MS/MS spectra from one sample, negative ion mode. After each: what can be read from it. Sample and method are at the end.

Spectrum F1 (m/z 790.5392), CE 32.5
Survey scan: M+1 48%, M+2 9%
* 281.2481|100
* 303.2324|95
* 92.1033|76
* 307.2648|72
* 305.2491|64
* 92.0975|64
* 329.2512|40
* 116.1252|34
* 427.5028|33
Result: Ion formula probably C45H77NO8P-. Elutes at 204 s.

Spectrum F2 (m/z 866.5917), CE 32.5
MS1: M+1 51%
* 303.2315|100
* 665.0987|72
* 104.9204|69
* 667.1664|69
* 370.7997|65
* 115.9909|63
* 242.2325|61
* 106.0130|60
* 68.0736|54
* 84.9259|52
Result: Ion formula probably C48H85NO10P-. Some main peaks are unassigned, so the spectrum may be mixed. Elutes at 204 s.

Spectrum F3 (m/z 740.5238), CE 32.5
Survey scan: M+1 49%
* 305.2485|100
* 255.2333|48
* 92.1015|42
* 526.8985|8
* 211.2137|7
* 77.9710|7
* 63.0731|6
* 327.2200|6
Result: Composition C41H75NO8P-; not identified further. A better scan would help confirm this. Elutes at 205 s.

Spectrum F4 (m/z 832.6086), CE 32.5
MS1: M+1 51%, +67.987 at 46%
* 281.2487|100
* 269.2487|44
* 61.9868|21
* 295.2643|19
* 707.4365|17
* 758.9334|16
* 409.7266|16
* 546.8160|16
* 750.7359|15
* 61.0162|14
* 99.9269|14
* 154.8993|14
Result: Ion formula probably C45H87NO10P-. Elutes at 207 s.

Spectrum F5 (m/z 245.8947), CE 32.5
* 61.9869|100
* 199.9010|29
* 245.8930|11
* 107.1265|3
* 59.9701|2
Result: Reads as inorganic or metal-containing ion. Elutes at 211 s.

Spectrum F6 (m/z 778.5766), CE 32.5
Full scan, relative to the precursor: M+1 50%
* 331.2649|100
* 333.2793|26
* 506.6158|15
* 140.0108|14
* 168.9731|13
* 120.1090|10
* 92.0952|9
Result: Ion formula probably C45H81NO7P-. A better scan would help confirm this. Elutes at 213 s.

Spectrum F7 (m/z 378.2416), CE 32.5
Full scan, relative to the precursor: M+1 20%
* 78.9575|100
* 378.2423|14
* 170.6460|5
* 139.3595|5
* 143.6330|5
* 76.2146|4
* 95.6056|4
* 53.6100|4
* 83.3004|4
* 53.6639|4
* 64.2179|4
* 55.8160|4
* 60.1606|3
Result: Composition C18H37NO5P-; not identified further. A better scan would help confirm this. Some main peaks are unassigned, so the spectrum may be mixed. Elutes at 289 s.

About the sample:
Sample origin: Homo sapiens
Acquired on: Thermo Q Exactive Orbitrap
Study design: Human CD34+ derived erythroid cells were CRISPR edited to delete GLUT1 (SLC2A1) or given a non-targeting guide, then differentiated into reticulocytes. Metabolomics and lipidomics were run to find metabolic changes from GLUT1 absence.
Sample: material: cultured CD34+-derived reticulocytes; method: lipidomics, negative mode; extract: MeOH:MeCN:H2O (5:3:2)
Study: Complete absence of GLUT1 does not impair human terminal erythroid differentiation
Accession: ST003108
